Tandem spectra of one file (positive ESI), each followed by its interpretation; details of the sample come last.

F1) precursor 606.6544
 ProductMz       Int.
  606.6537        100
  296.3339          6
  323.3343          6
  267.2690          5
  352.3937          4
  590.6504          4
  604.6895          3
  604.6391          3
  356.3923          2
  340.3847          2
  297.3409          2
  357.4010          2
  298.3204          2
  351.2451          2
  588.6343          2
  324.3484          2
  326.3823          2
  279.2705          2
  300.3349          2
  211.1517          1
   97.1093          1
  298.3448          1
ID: Formula candidates: C41H84NO+ 0.42. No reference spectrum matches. Retention time: 8.4 min.

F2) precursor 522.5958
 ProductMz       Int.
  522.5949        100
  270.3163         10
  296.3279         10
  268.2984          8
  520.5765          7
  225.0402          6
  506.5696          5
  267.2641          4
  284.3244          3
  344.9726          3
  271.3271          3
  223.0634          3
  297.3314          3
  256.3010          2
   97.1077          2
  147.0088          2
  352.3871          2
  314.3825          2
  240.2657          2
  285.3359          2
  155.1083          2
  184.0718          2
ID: Fragments with one fitting formula: 155.1083 C9H15O2+. No confident formula. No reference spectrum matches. Retention time: 8.4 min.

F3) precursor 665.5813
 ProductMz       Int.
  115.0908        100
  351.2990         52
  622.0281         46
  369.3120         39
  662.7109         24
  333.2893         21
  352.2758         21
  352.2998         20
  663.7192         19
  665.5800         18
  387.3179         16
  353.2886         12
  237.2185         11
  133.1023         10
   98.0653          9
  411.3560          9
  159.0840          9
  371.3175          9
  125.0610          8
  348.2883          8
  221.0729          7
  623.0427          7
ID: Ion C40H77N2O5+, likely [M+H]+ of C40H76N2O5; structure open. Retention time: 8.4 min.

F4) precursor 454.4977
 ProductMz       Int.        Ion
  300.3257        100 C19H42NO+
  452.5171         45
  301.3300         22
  200.2352          5
  282.3163          4 C19H40N+
  302.3356          3
ID: Tentative composition C30H64NO+. (p = 0.81). Retention time: 8.6 min.

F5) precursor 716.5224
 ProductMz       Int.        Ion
  575.5035        100 C37H67O4+
  576.5063         55
  577.5208         31 C37H69O4+
  184.0753         20 C5H15NO4P+
  337.2726         13
  109.1050         12
  135.1179         12  C10H15+
  713.6016         12
  239.2376         11 C16H31O+
  313.2808         10
  263.2380          9 C18H31O+
  578.5161          8 C36H68NO4+
  137.1331          7  C10H17+
  474.3696          7
  245.2230          7
  319.2573          7
  306.2776          6
  123.1224          6
  264.2724          6
  577.4747          6 C36H66O3P+
  163.1473          6
  277.2186          6 C18H29O2+
ID: Composition C39H75NO8P+; not identified further. Likely class: Glycerophospholipids. A better scan would help confirm this. (p = 0.97). Retention time: 8.7 min.

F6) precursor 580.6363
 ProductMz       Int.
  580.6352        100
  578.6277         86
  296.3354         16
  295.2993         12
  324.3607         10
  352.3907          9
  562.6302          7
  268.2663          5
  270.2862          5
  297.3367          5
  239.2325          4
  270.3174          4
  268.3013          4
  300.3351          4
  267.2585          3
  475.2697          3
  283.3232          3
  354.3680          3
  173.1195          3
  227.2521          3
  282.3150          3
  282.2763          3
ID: Formula candidates: C39H82NO+ 0.50. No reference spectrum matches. Retention time: 8.8 min.

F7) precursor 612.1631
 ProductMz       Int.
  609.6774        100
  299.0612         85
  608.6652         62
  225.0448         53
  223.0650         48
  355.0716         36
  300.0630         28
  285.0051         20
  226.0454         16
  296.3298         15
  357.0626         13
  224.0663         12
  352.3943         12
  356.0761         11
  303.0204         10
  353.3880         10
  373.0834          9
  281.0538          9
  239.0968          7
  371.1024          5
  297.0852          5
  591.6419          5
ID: Reads as siloxane background ion. A better scan would help confirm this. (p = 0.93). Retention time: 8.9 min.

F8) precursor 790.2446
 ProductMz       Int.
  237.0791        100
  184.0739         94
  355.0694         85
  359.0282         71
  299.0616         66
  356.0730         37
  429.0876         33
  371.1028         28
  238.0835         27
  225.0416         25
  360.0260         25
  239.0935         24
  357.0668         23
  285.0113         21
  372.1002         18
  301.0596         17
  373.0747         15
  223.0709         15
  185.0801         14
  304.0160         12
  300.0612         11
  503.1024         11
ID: Reads as siloxane background ion. (p = 0.95). Retention time: 9.7 min.

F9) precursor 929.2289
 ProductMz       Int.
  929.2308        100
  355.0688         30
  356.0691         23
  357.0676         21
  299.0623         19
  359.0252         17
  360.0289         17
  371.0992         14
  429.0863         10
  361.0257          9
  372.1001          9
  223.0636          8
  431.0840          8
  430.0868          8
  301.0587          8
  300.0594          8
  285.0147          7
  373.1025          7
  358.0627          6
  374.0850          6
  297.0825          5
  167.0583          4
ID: Reads as siloxane background ion. A better scan would help confirm this. (p = 0.93). Retention time: 9.8 min.

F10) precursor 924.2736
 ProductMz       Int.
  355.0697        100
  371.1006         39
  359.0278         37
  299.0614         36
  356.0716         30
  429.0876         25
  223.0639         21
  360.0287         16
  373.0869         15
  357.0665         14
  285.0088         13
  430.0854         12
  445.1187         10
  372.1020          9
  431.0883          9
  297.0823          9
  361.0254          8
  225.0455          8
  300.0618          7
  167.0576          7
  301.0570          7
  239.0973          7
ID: Reads as siloxane background ion. (p = 0.95). Retention time: 9.8 min.

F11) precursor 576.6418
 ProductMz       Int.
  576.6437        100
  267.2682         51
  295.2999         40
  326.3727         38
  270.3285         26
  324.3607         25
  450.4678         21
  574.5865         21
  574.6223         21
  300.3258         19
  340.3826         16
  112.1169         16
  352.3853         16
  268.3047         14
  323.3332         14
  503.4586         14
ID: Tentative composition C40H82N+. Some main peaks are unassigned, so the spectrum may be mixed. Retention time: 10.0 min.

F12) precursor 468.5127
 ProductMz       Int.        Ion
  356.3881        100 C23H50NO+
  338.3784         93 C23H48N+
  340.3938         37 C23H50N+
  357.3878         28
  466.5381         23
  339.3784         22
  468.5097         10
  356.3517         10
  226.2588          6
  341.3860          6
  212.2383          5 C14H30N+
  254.2881          5
  128.1536          4
  310.3488          4 C21H44N+
  424.4790          4
  340.3459          4
  324.3664          4 C22H46N+
  358.3876          4
  184.2146          4
  282.3269          3
  240.2769          3
  354.4107          3
ID: Tentative composition C31H66NO+. (p = 0.52). Retention time: 10.1 min.

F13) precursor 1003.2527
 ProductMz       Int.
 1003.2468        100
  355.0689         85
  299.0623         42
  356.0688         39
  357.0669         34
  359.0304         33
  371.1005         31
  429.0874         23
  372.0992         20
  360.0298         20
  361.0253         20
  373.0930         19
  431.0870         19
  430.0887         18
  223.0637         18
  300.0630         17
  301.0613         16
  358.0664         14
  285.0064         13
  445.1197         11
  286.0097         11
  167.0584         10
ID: Reads as siloxane background ion. A better scan would help confirm this. (p = 0.91). Retention time: 10.3 min.

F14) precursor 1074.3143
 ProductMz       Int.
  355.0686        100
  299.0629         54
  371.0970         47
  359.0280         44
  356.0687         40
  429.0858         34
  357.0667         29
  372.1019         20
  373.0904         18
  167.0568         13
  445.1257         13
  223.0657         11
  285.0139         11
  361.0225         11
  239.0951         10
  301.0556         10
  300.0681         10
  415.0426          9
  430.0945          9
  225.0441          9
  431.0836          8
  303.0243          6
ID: Reads as siloxane background ion. (p = 0.95). Retention time: 11.0 min.

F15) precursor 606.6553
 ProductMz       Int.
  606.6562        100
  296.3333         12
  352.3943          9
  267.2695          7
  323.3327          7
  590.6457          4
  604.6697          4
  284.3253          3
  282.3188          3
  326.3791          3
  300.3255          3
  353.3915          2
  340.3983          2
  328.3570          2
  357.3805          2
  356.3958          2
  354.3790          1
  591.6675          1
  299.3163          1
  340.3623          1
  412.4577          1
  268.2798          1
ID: Formula candidates: C41H84NO+ 0.79. Top candidate: [M+H]+ of C41H83NO. If C41H84NO+: main product ions: 352.3943 C24H50N+, 328.3570 C21H46NO+, 326.3791 C22H48N+, 323.3327 C22H43O+, 296.3333 C20H42N+, 282.3188 C19H40N+, 267.2695 C18H35O+. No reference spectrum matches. Retention time: 12.1 min.

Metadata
Acquired on: maXis
Sample: run type: blank
Title: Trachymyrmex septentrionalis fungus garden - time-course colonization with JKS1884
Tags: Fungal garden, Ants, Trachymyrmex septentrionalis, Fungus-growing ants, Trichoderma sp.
